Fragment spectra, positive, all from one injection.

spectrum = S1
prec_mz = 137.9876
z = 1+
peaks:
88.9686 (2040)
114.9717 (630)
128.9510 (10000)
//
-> Likely inorganic or metal-containing ion. tR 588 s.

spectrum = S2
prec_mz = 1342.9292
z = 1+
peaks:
327.0785 (511) "C18H16O4P+"
383.1418 (1965) "C22H24O4P+"
439.2043 (4966) "C26H32O4P+"
495.2670 (10000)
551.3298 (4336)
607.3925 (4365)
663.4554 (6226)
//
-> [2M+NH4]+ of C42H63O4P; best candidate, uncertain: Tris(2,4-di-tert-butylphenyl)phosphate, CC(C)(C)c1ccc(OP(=O)(Oc2ccc(C(C)(C)C)cc2C(C)(C)C)Oc2ccc(C(C)(C)C)cc2C(C)(C)C)c(C(C)(C)C)c1. This ion alone may not settle the call. tR 519 s.

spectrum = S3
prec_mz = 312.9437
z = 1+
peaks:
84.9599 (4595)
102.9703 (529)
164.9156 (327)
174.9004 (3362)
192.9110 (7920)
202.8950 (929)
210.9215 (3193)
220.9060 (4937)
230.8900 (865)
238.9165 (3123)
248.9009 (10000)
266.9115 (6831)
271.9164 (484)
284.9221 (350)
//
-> Likely inorganic or metal-containing ion. tR 587 s.

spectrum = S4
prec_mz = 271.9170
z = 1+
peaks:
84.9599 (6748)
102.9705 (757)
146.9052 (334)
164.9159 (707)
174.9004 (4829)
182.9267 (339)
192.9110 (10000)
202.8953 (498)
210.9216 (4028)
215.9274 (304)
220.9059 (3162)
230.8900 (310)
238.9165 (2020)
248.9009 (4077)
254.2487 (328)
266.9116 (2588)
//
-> Likely inorganic or metal-containing ion. tR 587 s.

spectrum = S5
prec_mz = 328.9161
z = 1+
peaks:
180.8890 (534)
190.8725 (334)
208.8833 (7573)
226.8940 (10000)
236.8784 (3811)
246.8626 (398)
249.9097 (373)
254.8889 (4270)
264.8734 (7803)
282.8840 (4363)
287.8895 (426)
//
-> Likely inorganic or metal-containing ion. tR 588 s.

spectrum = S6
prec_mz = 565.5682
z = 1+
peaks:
281.2956 (2651) "C18H37N2+"
282.2798 (10000) "C18H36NO+"
299.3069 (1510) "C18H39N2O+"
309.3272 (2362) "C20H41N2+"
310.3110 (9521) "C20H40NO+"
327.3379 (1376) "C20H43N2O+"
565.5692 (832) "precursor"
//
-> [M+H]+ of C36H72N2O2; probably N-[2-(hexadecanoylamino)ethyl]octadecanamide, CCCCCCCCCCCCCCCCCC(=O)NCCNC(=O)CCCCCCCCCCCCCCC or a near isomer. Likely class: Fatty Acyls. tR 525 s.
Possible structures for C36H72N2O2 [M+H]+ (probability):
0.73 N-[2-(hexadecanoylamino)ethyl]octadecanamide, CCCCCCCCCCCCCCCCCC(=O)NCCNC(=O)CCCCCCCCCCCCCCC
0.27 something else

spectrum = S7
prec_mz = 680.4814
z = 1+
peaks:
79.0543 (340)
81.0700 (1068) "C6H9+"
83.0856 (498) "C6H11+"
95.0856 (1104) "C7H11+"
109.1013 (652) "C8H13+"
121.1016 (523)
123.1168 (403) "C9H15+"
155.1953 (341)
327.0786 (1131) "C18H16O4P+"
383.1405 (3364) "C22H24O4P+"
383.3168 (1826)
407.3151 (1382)
439.2041 (3943) "C26H32O4P+"
495.2664 (10000) "C30H40O4P+"
551.3287 (3142) "C34H48O4P+"
575.5001 (1293)
607.3923 (2559) "C38H56O4P+ loss of C4H11N"
663.4559 (1494) "C42H64O4P+ loss of NH3"
//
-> [M+NH4]+ of C42H63O4P; best candidate, uncertain: Tris(2,4-di-tert-butylphenyl)phosphate, CC(C)(C)c1ccc(OP(=O)(Oc2ccc(C(C)(C)C)cc2C(C)(C)C)Oc2ccc(C(C)(C)C)cc2C(C)(C)C)c(C(C)(C)C)c1. tR 522 s.
Possible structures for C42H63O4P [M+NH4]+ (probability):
0.64 Tris(2,4-di-tert-butylphenyl)phosphate, CC(C)(C)c1ccc(OP(=O)(Oc2ccc(C(C)(C)C)cc2C(C)(C)C)Oc2ccc(C(C)(C)C)cc2C(C)(C)C)c(C(C)(C)C)c1
0.36 something else

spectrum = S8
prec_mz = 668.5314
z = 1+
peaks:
81.0703 (514) "C6H9+"
85.0651 (363)
85.1013 (648) "C6H13+"
87.0444 (372)
88.0667 (320)
89.0601 (1458)
95.0857 (347)
109.0654 (594) "C7H9O+"
109.1013 (780) "C8H13+"
119.0859 (439) "C9H11+"
121.1015 (358)
133.0859 (403)
133.1009 (314)
141.0897 (313)
147.1171 (354)
149.0958 (541) "C10H13O+"
154.9500 (306)
167.1077 (324)
171.1382 (10000) "C10H19O2+"
184.0403 (354)
185.1541 (4719) "C11H21O2+"
199.1702 (663) "C12H23O2+"
209.1163 (300)
288.1628 (356)
311.2941 (573) "C20H39O2+"
560.4874 (412) "C32H66NO6+"
654.3971 (373)
668.5262 (626) "precursor"
//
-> Likely formula C35H70O10 ([M+NH4]+, ion C35H74NO10+). This scan alone may not settle the call. tR 493 s.
Possible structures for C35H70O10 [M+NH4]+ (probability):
0.13 C=CCOCCOCCOCCOCCOCCOCCOCCOCCOCCOCCCCCCCCCCCCCC (in silico)
0.87 something else

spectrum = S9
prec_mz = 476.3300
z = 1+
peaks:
235.0526 (3799) "C12H12O3P+"
291.1152 (6548) "C16H20O3P+"
347.1779 (10000) "C20H28O3P+"
403.2405 (2935) "C24H36O3P+ loss of C4H11N"
459.3023 (1317) "C28H44O3P+ loss of NH3"
//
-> [M+NH4]+ of C28H43O3P; best candidate, uncertain: bis(2,4-ditert-butylphenyl) hydrogen phosphite, CC(C)(C)c1ccc(OP(O)Oc2ccc(C(C)(C)C)cc2C(C)(C)C)c(C(C)(C)C)c1. Likely class: Benzene and substituted derivatives. tR 503 s.
Possible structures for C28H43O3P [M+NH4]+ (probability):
0.57 bis(2,4-ditert-butylphenyl) hydrogen phosphite, CC(C)(C)c1ccc(OP(O)Oc2ccc(C(C)(C)C)cc2C(C)(C)C)c(C(C)(C)C)c1
0.43 something else

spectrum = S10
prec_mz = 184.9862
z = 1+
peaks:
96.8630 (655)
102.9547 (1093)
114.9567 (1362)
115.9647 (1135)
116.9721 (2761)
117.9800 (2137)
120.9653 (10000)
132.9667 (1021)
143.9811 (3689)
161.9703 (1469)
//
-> Likely inorganic or metal-containing ion. This scan alone may not settle the call. tR 560 s.

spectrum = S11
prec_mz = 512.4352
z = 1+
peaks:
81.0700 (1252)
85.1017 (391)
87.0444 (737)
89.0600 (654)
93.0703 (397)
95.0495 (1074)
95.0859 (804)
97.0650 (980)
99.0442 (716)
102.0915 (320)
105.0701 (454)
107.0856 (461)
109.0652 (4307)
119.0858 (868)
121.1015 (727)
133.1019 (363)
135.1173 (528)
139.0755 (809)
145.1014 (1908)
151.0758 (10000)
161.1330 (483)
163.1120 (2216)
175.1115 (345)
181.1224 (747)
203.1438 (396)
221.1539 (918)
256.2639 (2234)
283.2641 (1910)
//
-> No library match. Formula: undetermined. Low-mass fragments fit 163.1120 C11H15O+, 145.1014 C11H13+, 135.1173 C10H15+, 119.0858 C9H11+, 109.0652 C7H9O+, 99.0442 C5H7O2+, 97.0650 C6H9O+, 95.0859 C7H11+, 95.0495 C6H7O+, 89.0600 C4H9O2+, 87.0444 C4H7O2+, 81.0700 C6H9+. tR 501 s.

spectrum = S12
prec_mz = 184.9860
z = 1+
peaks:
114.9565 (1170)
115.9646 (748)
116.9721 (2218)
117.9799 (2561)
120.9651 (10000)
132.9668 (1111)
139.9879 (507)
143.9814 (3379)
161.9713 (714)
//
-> Likely inorganic or metal-containing ion. tR 532 s.

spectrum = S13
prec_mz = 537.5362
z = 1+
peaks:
281.2957 (2212) "C18H37N2+"
282.2797 (10000) "C18H36NO+"
299.3062 (1132) "C18H39N2O+"
537.5362 (367) "precursor"
//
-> [M+H]+ of C34H68N2O2; probably N-[2-(hexadecanoylamino)ethyl]hexadecanamide, CCCCCCCCCCCCCCCC(=O)NCCNC(=O)CCCCCCCCCCCCCCC or a near isomer. Likely class: Fatty Acyls. tR 530 s.
Possible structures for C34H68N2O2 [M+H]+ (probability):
0.73 N-[2-(hexadecanoylamino)ethyl]hexadecanamide, CCCCCCCCCCCCCCCC(=O)NCCNC(=O)CCCCCCCCCCCCCCC
0.04 2-hexyl-N-[2-(2-hexyldecanoylamino)ethyl]decanamide, CCCCCCCCC(CCCCCC)C(=O)NCCNC(=O)C(CCCCCC)CCCCCCCC
0.23 something else

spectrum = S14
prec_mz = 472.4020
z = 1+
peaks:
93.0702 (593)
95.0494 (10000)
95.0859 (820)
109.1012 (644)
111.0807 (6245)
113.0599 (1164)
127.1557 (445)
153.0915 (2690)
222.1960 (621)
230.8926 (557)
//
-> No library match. Formula candidates: C27H54NO5+ 0.60. Under C27H54NO5+: assigned ions: 153.0915 C9H13O2+, 113.0599 C6H9O2+, 111.0807 C7H11O+, 109.1012 C8H13+, 95.0859 C7H11+, 95.0494 C6H7O+, 93.0702 C7H9+. tR 497 s.

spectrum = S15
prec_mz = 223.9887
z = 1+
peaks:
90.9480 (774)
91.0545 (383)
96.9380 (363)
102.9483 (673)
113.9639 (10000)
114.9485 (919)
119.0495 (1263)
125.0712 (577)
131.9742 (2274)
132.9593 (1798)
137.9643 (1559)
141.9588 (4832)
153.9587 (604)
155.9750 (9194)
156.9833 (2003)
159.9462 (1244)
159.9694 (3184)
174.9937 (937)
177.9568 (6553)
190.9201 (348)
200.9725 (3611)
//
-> Likely inorganic or metal-containing ion. tR 585 s.

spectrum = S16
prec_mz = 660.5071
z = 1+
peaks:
79.0546 (1095) "C6H7+"
81.0703 (1993) "C6H9+"
83.0859 (2607) "C6H11+"
85.0650 (313)
85.1015 (1093) "C6H13+"
89.0598 (352)
93.0701 (453) "C7H9+"
95.0857 (2010) "C7H11+"
97.1014 (6167) "C7H13+"
107.0857 (2078) "C8H11+"
109.1012 (1416) "C8H13+"
111.0807 (513) "C7H11O+"
119.0859 (318)
121.1012 (495)
123.1168 (881) "C9H15+"
125.0963 (10000)
135.0802 (776)
137.1330 (510) "C10H17+"
143.1071 (834) "C8H15O2+"
153.0912 (1367) "C9H13O2+"
171.1016 (1698) "C9H15O3+"
189.1124 (7402) "C9H17O4+"
199.1321 (503)
227.1283 (6436) "C12H19O4+"
239.2378 (920) "C16H31O+"
245.1390 (1853) "C12H21O5+"
277.1806 (450) "C17H25O3+"
295.1920 (707) "C17H27O4+"
313.2744 (2964) "C19H37O3+"
319.9859 (322)
369.2277 (4956)
387.2379 (3762) "C20H35O7+"
455.3751 (2496) "C27H51O5+"
474.0027 (307)
483.3680 (4685) "C28H51O6+"
625.4691 (4565) "C36H65O8+ loss of H2O + NH3"
//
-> Ion formula probably C36H70NO9+. tR 491 s.

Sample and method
Study organism: Homo sapiens
MS platform: Q Exactive
Extract: ethanol
Setting: house
Material: surface swab
Title: Homechem LCMS data
Repository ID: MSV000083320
